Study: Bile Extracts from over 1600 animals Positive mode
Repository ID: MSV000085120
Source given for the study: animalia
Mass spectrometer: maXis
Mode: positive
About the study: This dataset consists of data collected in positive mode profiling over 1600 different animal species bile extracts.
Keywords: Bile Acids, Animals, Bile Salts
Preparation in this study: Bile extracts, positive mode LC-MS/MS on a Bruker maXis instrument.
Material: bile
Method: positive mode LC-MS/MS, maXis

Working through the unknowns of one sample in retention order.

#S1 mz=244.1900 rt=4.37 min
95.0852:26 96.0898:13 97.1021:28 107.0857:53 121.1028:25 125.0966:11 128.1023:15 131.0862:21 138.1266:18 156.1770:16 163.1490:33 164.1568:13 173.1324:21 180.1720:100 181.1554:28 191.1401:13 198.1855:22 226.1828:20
The ion is C13H26NO3+.

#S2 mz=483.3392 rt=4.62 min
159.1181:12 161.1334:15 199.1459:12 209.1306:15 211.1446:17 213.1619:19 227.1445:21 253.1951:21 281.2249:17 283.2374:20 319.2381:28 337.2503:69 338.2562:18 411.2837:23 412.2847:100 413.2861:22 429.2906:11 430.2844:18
Likely glycocholic acid, CC(CCC(=O)NCC(=O)O)C1CCC2C3C(O)CC4CC(O)CCC4(C)C3CC(O)C12C or a close isomer (C26H43NO6, [M+NH4]+). Likely class: Steroids and steroid derivatives.
Peak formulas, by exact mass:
- 199.1459: C15H19+
- 209.1306: C16H17+
- 211.1446: C11H19N2O2+
- 213.1619: C16H21+
- 253.1951: C19H25+
- 283.2374: C16H31N2O2+
- 319.2381: C19H31N2O2+ (C7H16O4 lost)
- 411.2837: C22H39N2O5+ (C4H8O lost)
- 412.2847: C26H38NO3+ (H9NO3 lost)
Structure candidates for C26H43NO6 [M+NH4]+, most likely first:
- glycocholic acid, CC(CCC(=O)NCC(=O)O)C1CCC2C3C(O)CC4CC(O)CCC4(C)C3CC(O)C12C 12%
- CC(CCC(=O)NCOC=O)C1CCC2C3C(O)CC4CC(O)CCC4(C)C3CC(O)C12C 6%
- CC(CCC(=O)NCC(=O)O)C1CCC2C3CC(O)C4CC(O)CCC4(C)C3CC(O)C12C 6%
- something else 76%

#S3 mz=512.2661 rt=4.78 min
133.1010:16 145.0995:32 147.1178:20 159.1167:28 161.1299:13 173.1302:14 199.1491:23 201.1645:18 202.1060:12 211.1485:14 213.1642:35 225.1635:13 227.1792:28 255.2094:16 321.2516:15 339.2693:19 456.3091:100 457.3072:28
Fragments with one fitting formula: 159.1167 C12H15+, 133.1010 C10H13+. Formula: undetermined. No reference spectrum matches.

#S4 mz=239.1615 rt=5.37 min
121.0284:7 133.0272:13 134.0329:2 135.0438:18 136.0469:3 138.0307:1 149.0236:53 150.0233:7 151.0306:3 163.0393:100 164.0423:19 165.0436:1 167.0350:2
Ion formula probably C14H23O3+. Another ion of the same compound would help confirm this. Some main peaks are unassigned, so the spectrum may be mixed.

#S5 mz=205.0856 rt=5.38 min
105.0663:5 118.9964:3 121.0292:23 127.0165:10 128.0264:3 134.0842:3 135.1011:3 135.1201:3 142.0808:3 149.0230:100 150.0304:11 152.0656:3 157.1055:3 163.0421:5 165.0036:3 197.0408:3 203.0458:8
C12H13O3+; most likely C12H12O3 as [M+H]+. No structure assigned.
Peak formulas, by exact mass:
- 121.0292: C7H5O2+ (C5H8O lost)
- 149.0230: C8H5O3+ (C4H8 lost)

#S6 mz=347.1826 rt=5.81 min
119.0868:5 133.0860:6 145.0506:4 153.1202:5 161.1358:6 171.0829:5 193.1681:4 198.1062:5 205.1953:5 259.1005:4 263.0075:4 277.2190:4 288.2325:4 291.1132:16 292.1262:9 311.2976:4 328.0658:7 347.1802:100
Ion formula probably C18H28NaO5+. Another ion of the same compound would help confirm this.

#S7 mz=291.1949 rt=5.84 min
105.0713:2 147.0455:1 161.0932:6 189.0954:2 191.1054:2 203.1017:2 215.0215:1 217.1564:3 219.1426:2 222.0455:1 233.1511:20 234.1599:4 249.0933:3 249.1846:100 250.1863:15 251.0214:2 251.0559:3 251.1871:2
The ion is C18H27O3+. This scan alone may not settle the call.
Peak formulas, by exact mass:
- 233.1511: C15H21O2+ (C3H6O lost)
- 249.1846: C16H25O2+ (C2H2O lost)
Structure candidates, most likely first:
- COC(=O)CC(O)c1cc(C(C)(C)C)c(O)c(C(C)(C)C)c1 as [M+H-H2O]+ 7%
- 1-(3,5-ditert-butyl-4-hydroxyphenyl)butane-1,3-dione, CC(=O)CC(=O)c1cc(C(C)(C)C)c(O)c(C(C)(C)C)c1 as [M+H]+ 4%
- something else 89%

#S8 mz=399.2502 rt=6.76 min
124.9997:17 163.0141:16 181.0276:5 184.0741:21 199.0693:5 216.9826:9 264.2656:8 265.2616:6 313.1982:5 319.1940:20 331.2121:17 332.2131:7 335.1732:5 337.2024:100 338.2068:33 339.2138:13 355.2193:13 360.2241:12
Ion formula probably C25H35O4+. This scan alone may not settle the call. Some main peaks are unassigned, so the spectrum may be mixed.

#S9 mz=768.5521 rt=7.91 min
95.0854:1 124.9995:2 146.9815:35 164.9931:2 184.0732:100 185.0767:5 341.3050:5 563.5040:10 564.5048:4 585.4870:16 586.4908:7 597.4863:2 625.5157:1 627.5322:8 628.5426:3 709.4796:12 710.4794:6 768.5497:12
Ion formula probably C43H79NO8P+. Likely class: Glycerophospholipids.
Peak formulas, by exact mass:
- 184.0732: C5H15NO4P+
- 341.3050: C21H41O3+
- 563.5040: C36H67O4+
- 585.4870: C38H65O4+ (C5H14NO4P lost)
- 627.5322: C41H71O4+ (C2H8NO4P lost)
- 709.4796: C40H70O8P+ (C3H9N lost)
- 768.5497: precursor

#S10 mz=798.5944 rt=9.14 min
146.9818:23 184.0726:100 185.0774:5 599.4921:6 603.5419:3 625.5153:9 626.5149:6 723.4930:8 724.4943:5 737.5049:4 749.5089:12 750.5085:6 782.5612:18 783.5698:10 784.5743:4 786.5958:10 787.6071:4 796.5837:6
Ion formula probably C45H85NO8P+. This scan alone may not settle the call.
Peak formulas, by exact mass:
- 184.0726: C5H15NO4P+
- 625.5153: C34H74O7P+ (C11H11NO lost)
- 626.5149: C33H73NO7P+ (C12H12O lost)
- 782.5612: C44H81NO8P+ (CH4 lost)

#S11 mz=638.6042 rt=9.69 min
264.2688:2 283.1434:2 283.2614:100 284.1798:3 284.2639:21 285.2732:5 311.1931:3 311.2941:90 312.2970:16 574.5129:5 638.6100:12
Ion formula probably C40H80NO4+.
Peak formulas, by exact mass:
- 283.2614: C18H35O2+
- 311.2941: C20H39O2+
- 638.6100: precursor

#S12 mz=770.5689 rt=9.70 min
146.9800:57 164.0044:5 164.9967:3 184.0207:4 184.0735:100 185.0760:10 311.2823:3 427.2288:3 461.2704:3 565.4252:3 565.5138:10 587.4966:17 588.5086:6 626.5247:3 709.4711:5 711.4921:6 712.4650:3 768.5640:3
Ion formula probably C43H81NO8P+. This spectrum alone may not be enough to confirm it.
Peak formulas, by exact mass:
- 184.0735: C5H15NO4P+
- 565.5138: C36H69O4+
- 711.4921: C40H72O8P+ (C3H9N lost)

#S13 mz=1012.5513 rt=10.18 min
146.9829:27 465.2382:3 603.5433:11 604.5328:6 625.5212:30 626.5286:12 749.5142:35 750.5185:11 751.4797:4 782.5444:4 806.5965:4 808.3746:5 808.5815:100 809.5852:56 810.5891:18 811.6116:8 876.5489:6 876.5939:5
C53H84NNaO14P+; most likely C53H84NO14P as [M+Na]+. No structure assigned. This scan alone may not settle the call.
Peak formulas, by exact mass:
- 808.3746: C42H60NNaO11P+
- 811.6116: C50H83O8+
- 876.5939: C51H83NNaO9+ (C2HO5P lost)
Structure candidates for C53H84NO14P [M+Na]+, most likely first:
- Ridaforolimus, COC1CC2CCC(C)C(O)(O2)C(=O)C(=O)N2CCCCC2C(=O)OC(C(C)CC2CCC(OP(C)(C)=O)C(OC)C2)CC(=O)C(C)C=C(C)C(O)C(OC)C(=O)C(C)CC(C)C=CC=CC=C1C 34%
- COC1CC2CCC(C)C(O)(O2)C(=O)C(=O)N2CCCCC2C(=O)OC(C(C)CC2CCC(OP(C)(C)=O)C(OC)C2)CC(=O)C(C)=CC(C)C(O)C(OC)C(=O)C(C)CC(C)C=CC=CC=C1C 5%
- COC1CC2CCC(C)C(O)(O2)C(=O)C(=O)N2CCCCC2C(=O)OC(CCCC2CCC(OP(C)(C)=O)C(OC)C2)CC(=O)C(C)C=C(C)C(O)C(OC)C(=O)C(C)CC(C)C=CC=CC=C1C 4%
- COC1CC2CCC(C)C(O)(O2)C(=O)C(=O)N2CCCCC2C(=O)OC(C(C)CCOC2CCC(OP(C)(C)=O)CC2)CC(=O)C(C)C=C(C)C(O)C(OC)C(=O)C(C)CC(C)C=CC=CC=C1C 4%
- something else 53%

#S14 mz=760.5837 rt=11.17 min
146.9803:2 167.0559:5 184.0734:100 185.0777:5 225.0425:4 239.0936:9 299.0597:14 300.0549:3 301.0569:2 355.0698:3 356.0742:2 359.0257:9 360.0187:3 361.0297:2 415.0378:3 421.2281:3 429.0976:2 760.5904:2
C42H83NO8P+; most likely C42H82NO8P as [M+H]+. No structure assigned. Likely class: Glycerophospholipids.
Peak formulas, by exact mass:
- 184.0734: C5H15NO4P+
- 760.5904: precursor

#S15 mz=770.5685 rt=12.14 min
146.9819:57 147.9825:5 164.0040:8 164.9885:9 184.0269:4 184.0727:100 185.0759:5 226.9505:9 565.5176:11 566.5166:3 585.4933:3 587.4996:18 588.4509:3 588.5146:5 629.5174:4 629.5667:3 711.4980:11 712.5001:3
Ion formula probably C43H81NO8P+.
Peak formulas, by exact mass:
- 184.0727: C5H15NO4P+
- 565.5176: C36H69O4+
- 587.4996: C38H67O4+ (C5H14NO4P lost)
- 711.4980: C40H72O8P+ (C3H9N lost)

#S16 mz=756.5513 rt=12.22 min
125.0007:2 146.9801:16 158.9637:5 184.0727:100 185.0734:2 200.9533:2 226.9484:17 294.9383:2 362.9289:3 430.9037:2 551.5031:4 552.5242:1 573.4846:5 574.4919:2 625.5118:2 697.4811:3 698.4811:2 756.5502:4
C42H79NO8P+; most likely C42H78NO8P as [M+H]+. No structure assigned. Likely class: Glycerophospholipids.
Peak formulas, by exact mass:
- 184.0727: C5H15NO4P+
- 573.4846: C37H65O4+ (C5H14NO4P lost)

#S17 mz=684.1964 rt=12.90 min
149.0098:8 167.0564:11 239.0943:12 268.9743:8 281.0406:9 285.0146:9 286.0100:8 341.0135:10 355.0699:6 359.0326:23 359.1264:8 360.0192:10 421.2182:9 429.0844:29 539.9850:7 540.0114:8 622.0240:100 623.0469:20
Likely siloxane background ion. This scan alone may not settle the call.
